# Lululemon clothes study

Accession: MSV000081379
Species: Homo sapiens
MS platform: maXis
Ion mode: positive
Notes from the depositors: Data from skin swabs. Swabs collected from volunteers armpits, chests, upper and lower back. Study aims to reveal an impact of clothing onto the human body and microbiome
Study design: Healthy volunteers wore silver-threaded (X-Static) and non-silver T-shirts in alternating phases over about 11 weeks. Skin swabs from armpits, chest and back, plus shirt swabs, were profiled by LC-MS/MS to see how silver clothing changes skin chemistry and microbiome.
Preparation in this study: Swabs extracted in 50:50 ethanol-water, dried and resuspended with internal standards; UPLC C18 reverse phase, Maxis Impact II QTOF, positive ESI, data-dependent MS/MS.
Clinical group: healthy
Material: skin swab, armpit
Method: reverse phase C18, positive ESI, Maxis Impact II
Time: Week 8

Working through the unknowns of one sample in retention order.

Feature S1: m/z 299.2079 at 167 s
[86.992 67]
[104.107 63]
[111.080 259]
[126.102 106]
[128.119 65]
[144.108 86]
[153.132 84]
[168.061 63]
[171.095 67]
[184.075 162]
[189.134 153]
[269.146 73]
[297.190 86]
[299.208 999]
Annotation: Small ions: 104.107 C5H14NO+. Possible markers: 104.107 (choline).

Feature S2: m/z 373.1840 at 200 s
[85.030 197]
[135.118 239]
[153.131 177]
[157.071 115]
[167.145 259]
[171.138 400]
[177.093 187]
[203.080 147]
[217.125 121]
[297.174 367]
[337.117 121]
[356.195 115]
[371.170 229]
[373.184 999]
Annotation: Small ions: 167.145 C11H19O+, 135.118 C10H15+, 85.030 C4H5O2+.

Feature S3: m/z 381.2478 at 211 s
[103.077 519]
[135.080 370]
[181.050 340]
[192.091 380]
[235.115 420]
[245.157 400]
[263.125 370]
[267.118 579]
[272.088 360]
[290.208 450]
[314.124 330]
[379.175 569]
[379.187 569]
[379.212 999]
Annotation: Best ion formula, uncertain: C18H37O8+. A better scan would help confirm this. Some main peaks are unassigned, so the spectrum may be mixed.

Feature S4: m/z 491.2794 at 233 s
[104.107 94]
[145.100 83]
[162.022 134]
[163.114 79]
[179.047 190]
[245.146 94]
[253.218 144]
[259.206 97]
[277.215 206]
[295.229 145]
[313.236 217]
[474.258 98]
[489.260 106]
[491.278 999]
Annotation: Small ions: 104.107 C5H14NO+. Possible markers: 104.107 (choline).

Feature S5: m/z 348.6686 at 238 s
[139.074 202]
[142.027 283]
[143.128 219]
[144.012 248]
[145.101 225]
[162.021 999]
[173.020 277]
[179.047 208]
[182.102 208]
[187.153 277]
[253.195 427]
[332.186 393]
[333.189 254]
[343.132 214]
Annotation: Unknown.

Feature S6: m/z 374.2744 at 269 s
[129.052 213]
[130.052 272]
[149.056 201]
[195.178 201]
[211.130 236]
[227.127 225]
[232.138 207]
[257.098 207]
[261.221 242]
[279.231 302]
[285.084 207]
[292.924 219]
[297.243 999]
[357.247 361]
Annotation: Mass differences fit NH3 to 357.247.

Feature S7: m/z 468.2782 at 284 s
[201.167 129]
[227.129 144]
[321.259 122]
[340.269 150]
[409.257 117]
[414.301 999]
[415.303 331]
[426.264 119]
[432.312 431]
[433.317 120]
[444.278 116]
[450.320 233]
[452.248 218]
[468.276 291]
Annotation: No annotation.

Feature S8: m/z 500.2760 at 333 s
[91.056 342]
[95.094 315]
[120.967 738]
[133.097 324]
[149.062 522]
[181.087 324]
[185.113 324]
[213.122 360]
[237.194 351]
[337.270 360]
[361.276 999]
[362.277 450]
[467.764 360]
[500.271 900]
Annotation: Composition C23H44NNaO7P+; not identified further. Another ion of the same compound would help confirm this.

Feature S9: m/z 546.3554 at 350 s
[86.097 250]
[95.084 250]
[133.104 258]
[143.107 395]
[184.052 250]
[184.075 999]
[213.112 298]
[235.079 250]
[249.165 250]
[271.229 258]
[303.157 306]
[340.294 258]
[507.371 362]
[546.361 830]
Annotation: Small ions: 86.097 C5H12N+. Ranked ion formulas (unconfirmed): C26H54NNaO7P+ (score 0.16, explains 86%).

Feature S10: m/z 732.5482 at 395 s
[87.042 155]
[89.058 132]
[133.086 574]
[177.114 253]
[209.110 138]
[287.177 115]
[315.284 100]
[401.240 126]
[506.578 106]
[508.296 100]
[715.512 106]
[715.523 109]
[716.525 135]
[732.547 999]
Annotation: Best ion formula, uncertain: C36H78NO13+.

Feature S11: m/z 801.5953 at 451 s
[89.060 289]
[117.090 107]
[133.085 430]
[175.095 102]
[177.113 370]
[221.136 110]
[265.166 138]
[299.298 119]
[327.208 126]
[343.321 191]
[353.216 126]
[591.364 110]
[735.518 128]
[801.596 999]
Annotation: Small ions: 89.060 C4H9O2+. Possible markers: 89.060 (polyethylene glycol unit).

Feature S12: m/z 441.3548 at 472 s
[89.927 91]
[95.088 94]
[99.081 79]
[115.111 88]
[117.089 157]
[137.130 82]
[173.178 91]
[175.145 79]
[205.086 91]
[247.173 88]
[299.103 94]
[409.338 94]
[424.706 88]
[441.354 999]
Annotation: Small ions: 173.178 C8H21N4+.

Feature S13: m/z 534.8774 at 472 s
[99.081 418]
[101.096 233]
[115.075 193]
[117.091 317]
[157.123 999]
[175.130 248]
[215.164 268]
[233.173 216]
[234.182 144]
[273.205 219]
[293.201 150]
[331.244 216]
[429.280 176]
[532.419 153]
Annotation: No confident match or formula.

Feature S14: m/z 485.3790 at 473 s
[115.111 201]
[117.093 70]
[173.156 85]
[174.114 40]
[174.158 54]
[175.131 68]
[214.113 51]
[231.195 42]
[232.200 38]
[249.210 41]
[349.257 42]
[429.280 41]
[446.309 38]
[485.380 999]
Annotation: Small ions: 173.156 C10H21O2+.
